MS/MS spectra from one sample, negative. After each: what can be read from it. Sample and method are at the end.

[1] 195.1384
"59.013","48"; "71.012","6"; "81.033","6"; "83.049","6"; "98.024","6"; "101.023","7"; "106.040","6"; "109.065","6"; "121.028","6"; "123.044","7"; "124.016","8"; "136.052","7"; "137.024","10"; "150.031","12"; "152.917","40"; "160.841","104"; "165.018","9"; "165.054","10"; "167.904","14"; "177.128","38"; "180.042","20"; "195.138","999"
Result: Best ion formula, uncertain: C12H19O2-. This spectrum alone may not be enough to confirm it. Energy setting: 27.5.

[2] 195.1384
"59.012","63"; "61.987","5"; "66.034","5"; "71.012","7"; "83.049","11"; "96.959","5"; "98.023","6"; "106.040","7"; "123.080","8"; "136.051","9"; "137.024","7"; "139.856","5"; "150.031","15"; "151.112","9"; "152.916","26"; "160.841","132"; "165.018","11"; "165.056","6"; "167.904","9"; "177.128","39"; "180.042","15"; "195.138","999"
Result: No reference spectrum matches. Formula: undetermined. Precursor loses H2O to 177.128. Energy setting: 27.5.

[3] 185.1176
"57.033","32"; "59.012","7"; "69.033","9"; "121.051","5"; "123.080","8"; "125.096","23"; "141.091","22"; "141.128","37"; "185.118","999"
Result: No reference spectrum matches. Formula: undetermined. Precursor loses CO2 to 141.128, C2H4O2 to 125.096. Energy setting: 27.5.

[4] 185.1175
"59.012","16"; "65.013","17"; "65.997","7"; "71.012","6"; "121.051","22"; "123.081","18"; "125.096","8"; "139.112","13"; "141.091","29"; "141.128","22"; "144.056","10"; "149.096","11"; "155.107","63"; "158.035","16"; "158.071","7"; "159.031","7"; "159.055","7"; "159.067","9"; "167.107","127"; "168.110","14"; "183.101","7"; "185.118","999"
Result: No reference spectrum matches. Formula: undetermined. Precursor loses H2O to 167.107, CH2O to 155.107, CO2 to 141.128, CH2O2 to 139.112. Energy setting: 27.5.

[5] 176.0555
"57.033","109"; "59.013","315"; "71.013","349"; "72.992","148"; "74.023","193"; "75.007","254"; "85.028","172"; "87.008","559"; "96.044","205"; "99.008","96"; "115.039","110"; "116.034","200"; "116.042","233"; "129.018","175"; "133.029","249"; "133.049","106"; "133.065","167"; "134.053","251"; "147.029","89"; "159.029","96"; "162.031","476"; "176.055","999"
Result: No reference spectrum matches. Formula: undetermined. Precursor loses NH3 to 159.029, HNCO to 133.049, C2H4O2 to 116.034. Energy setting: 27.5.

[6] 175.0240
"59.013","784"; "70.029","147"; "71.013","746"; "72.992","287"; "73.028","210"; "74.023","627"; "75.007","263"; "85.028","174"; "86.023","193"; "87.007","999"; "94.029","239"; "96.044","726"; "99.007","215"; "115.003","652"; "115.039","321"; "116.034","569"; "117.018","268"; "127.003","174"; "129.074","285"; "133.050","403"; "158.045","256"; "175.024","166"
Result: Best ion formula, uncertain: C6H7O6-. This spectrum alone may not be enough to confirm it. Energy setting: 27.5.

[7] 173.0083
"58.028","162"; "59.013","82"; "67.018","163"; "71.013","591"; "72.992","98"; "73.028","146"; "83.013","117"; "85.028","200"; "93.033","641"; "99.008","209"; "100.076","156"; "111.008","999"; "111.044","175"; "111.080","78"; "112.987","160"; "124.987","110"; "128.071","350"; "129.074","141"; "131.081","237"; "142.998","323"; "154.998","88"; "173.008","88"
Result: Composition C6H5O6-; not identified further. Energy setting: 27.5.

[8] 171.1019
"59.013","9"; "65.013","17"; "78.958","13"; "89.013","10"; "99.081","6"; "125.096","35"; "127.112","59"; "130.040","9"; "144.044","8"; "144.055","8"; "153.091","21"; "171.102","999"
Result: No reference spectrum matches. Formula: undetermined. Precursor loses H2O to 153.091, CO2 to 127.112, CH2O2 to 125.096. Energy setting: 27.5.

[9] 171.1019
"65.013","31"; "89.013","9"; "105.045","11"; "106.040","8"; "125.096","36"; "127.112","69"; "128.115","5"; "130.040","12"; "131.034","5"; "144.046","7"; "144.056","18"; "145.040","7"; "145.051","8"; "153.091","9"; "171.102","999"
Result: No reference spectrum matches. Formula: undetermined. Precursor loses H2O to 153.091, CO2 to 127.112, CH2O2 to 125.096. Energy setting: 27.5.

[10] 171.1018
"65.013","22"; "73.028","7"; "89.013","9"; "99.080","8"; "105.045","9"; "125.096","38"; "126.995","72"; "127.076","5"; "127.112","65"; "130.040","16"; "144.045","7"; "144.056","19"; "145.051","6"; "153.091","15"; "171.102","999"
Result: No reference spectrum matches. Formula: undetermined. Precursor loses H2O to 153.091, CO2 to 127.112, CH2O2 to 125.096. Energy setting: 27.5.

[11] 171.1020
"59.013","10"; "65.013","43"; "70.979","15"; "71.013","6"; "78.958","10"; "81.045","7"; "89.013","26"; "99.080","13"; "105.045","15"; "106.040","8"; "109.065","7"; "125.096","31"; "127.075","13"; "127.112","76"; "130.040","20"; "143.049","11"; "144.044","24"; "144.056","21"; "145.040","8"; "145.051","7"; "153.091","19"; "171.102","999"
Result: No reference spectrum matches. Formula: undetermined. Precursor loses H2O to 153.091, CO2 to 127.112, CH2O2 to 125.096. Energy setting: 27.5.

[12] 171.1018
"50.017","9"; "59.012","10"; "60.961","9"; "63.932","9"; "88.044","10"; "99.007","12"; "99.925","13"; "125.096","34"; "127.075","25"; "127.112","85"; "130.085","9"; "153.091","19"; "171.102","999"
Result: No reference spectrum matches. Formula: undetermined. Precursor loses H2O to 153.091, CO2 to 127.112, CH2O2 to 125.096. Energy setting: 27.5.

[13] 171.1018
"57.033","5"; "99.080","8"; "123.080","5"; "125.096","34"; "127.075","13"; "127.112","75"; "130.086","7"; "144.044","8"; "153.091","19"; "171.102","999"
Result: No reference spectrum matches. Formula: undetermined. Precursor loses H2O to 153.091, CO2 to 127.112, CH2O2 to 125.096. Energy setting: 27.5.

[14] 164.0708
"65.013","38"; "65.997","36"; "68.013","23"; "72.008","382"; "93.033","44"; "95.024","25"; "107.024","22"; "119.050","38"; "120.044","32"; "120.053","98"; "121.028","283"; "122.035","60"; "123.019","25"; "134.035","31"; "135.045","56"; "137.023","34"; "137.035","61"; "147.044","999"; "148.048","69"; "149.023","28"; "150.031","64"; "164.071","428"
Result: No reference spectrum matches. Formula: undetermined. Precursor loses NH3 to 147.044. Energy setting: 27.5.

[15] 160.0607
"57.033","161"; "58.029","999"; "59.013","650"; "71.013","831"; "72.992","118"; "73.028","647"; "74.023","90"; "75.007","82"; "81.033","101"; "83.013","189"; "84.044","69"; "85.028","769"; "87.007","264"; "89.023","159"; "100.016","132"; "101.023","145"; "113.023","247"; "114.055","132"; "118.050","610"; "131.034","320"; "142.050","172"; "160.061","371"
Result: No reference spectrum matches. Formula: undetermined. Precursor loses H2O to 142.050, C2H2O to 118.050, CH2O2 to 114.055, C2H5NO2 to 85.028. Energy setting: 27.5.

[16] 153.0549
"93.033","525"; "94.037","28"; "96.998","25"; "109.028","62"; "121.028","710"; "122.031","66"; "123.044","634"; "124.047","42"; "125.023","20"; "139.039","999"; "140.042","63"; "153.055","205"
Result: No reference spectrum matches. Formula: undetermined. Precursor loses CH2O to 123.044, CH4O to 121.028, C2H4O2 to 93.033. Energy setting: 27.5.

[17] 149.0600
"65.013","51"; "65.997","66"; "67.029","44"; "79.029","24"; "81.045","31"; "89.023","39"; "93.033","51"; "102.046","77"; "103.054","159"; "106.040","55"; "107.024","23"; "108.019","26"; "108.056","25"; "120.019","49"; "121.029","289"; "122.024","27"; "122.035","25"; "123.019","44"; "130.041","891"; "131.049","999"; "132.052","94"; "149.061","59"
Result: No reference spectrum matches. Formula: undetermined. Precursor loses H2O to 131.049, C2H4 to 121.029, CH2O2 to 103.054. Energy setting: 27.5.

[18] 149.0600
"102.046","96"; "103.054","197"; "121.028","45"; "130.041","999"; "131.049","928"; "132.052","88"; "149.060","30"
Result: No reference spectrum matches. Formula: undetermined. Precursor loses H2O to 131.049, CH2O2 to 103.054. Energy setting: 27.5.

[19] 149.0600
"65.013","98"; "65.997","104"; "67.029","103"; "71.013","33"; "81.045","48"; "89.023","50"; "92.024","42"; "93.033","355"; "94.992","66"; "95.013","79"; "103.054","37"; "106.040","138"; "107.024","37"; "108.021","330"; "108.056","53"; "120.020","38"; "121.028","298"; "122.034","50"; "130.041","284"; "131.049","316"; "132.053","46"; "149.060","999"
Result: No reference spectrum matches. Formula: undetermined. Precursor loses H2O to 131.049, C2H4 to 121.028, CH2O2 to 103.054. By mass alone: 108.021 C4H2N3O-. Energy setting: 27.5.

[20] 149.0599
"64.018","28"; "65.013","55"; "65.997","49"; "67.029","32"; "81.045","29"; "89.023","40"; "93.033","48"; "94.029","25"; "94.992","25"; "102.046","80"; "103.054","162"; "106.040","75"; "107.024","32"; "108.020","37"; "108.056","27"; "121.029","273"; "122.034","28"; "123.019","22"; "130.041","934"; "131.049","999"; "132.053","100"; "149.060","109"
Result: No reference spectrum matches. Formula: undetermined. Precursor loses H2O to 131.049, C2H4 to 121.029, CH2O2 to 103.054. Energy setting: 27.5.

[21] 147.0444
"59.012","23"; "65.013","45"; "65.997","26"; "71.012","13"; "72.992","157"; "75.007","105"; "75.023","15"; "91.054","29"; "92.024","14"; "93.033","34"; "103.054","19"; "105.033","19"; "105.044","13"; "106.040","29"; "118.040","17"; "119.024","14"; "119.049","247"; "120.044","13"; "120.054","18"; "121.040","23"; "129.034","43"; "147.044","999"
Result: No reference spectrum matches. Formula: undetermined. Precursor loses H2O to 129.034, CO to 119.049. Energy setting: 27.5.

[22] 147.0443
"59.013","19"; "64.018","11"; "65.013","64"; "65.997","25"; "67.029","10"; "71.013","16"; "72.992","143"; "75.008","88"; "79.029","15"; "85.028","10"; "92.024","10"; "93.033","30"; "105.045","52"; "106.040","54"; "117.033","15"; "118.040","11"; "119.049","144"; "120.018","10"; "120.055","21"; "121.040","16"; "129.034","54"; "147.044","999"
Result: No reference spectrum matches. Formula: undetermined. Precursor loses H2O to 129.034, CO to 119.049, CH2O to 117.033. Energy setting: 27.5.

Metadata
Study organism: Cucurbita moschata
MS platform: Q Exactive
Project: Reference metabolome of Cucurbita moschata, several tissues, redundant spectra removed
